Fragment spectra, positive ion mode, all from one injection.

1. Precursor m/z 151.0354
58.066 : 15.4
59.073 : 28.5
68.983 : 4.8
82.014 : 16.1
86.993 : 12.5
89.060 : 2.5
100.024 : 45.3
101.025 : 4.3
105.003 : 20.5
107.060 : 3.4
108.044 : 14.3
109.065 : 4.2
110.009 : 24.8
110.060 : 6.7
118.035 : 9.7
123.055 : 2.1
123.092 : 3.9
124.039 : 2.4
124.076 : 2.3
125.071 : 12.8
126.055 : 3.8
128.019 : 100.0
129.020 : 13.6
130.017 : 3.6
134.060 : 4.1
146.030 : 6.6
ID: Likely magnesium adduct ion: MgC5H7N2O2+. This scan alone may not settle the call. Estimated probability 0.77. Retention 3.6 min.

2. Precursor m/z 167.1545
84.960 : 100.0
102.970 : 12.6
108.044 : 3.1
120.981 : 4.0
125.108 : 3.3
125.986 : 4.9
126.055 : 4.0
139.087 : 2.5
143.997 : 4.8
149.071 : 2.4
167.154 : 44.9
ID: Best ion formula, uncertain: C10H19N2+. Another ion of the same compound would help confirm this. Some main peaks are unassigned, so the spectrum may be mixed. Retention 3.7 min.

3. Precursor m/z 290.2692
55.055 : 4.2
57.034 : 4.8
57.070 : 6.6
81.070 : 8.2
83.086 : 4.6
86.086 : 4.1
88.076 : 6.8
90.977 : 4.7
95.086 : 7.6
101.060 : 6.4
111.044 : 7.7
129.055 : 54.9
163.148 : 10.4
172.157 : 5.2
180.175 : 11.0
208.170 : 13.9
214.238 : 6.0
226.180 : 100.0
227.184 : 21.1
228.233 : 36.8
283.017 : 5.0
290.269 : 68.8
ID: Best ion formula, uncertain: C16H36NO3+. Retention 3.6 min.

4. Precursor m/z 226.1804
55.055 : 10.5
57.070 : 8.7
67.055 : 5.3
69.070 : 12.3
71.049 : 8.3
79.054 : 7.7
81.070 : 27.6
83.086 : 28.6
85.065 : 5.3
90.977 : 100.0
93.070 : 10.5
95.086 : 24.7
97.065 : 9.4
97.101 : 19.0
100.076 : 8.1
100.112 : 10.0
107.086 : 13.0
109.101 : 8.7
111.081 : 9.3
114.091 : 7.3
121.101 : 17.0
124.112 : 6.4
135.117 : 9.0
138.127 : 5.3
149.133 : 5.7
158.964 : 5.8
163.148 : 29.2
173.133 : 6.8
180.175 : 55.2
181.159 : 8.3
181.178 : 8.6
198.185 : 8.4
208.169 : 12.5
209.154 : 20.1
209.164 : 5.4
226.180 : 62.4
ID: Best ion formula, uncertain: C13H24NO2+. Possibly formed in the source. Estimated probability 0.88. Retention 3.7 min.
Peak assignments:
  226.180 C13H24NO2+ (precursor)
  209.154 C13H21O2+ (NH3 lost)
  208.169 C13H22NO+ (H2O lost)
  198.185 C12H24NO+ (CO lost)
  181.159 C12H21O+ (CH3NO lost)
  180.175 C12H22N+ (CH2O2 lost)
  173.133 C13H17+ (2 H2O + NH3 lost)
  163.148 C12H19+ (CH5NO2 lost)
  149.133 C11H17+ (C2H7NO2 lost)
  138.127 C9H16N+ (C4H8O2 lost)
  135.117 C10H15+ (C3H9NO2 lost)
  124.112 C8H14N+
  121.101 C9H13+
  114.091 C6H12NO+
  111.081 C7H11O+
  109.101 C8H13+
  107.086 C8H11+
  100.112 C6H14N+
  100.076 C5H10NO+
  97.101 C7H13+
  97.065 C6H9O+
  95.086 C7H11+
  93.070 C7H9+
  85.065 C5H9O+
  83.086 C6H11+
  81.070 C6H9+
  79.054 C6H7+
  71.049 C4H7O+
  69.070 C5H9+
  67.055 C5H7+
  57.070 C4H9+
  55.055 C4H7+

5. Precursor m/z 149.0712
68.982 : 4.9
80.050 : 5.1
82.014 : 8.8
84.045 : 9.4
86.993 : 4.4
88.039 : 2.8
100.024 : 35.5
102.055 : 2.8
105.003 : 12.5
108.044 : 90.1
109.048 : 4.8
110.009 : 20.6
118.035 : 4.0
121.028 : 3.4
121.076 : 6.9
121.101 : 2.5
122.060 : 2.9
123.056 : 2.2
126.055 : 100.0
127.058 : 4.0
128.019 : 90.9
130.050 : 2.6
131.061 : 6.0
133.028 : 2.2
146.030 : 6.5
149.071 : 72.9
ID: Best ion formula, uncertain: C8H9N2O+. Some main peaks are unassigned, so the spectrum may be mixed. Retention 3.7 min.

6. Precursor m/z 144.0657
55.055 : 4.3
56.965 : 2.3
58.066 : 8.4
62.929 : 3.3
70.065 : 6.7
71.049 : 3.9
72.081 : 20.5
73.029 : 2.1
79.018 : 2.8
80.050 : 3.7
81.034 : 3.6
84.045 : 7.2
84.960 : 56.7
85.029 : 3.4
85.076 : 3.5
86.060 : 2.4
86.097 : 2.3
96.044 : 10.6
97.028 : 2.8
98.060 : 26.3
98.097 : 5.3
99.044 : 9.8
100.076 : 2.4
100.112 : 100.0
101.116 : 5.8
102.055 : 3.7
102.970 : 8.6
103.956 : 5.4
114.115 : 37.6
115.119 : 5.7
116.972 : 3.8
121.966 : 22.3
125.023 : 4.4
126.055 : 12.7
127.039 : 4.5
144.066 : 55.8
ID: Ion formula C6H10NO3+; adduct and structure open. Another ion of the same compound would help confirm this. Some main peaks are unassigned, so the spectrum may be mixed. Retention 3.7 min.

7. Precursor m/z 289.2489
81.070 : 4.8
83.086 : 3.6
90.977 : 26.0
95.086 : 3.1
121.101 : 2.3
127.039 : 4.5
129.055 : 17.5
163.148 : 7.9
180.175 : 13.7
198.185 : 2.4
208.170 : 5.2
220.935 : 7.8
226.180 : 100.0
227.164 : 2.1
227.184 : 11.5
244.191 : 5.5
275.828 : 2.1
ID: Best ion formula, uncertain: C15H33N2O3+. Estimated probability 0.61. Retention 3.7 min.
Peak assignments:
  244.191 C13H26NO3+ (C2H7N lost)
  226.180 C13H24NO2+ (C2H9NO lost)
  208.170 C13H22NO+ (C2H11NO2 lost)
  180.175 C12H22N+
  163.148 C12H19+
  129.055 C6H9O3+
  127.039 C6H7O3+
  81.070 C6H9+

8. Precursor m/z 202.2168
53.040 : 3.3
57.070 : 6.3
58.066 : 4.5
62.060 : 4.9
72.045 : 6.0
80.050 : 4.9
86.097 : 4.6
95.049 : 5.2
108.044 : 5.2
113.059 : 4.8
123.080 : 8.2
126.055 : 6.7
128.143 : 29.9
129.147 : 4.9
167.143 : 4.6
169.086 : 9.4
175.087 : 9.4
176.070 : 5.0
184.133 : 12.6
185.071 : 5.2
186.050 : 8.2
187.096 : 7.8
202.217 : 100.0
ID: Likely formula C12H27NO ([M+H]+, ion C12H28NO+). Retention 3.6 min.

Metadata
Sample origin: Homo sapiens
Acquired on: Q Exactive
Study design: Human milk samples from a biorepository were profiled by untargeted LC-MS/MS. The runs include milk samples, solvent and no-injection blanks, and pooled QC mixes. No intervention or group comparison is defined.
Run details: material: human milk
MassIVE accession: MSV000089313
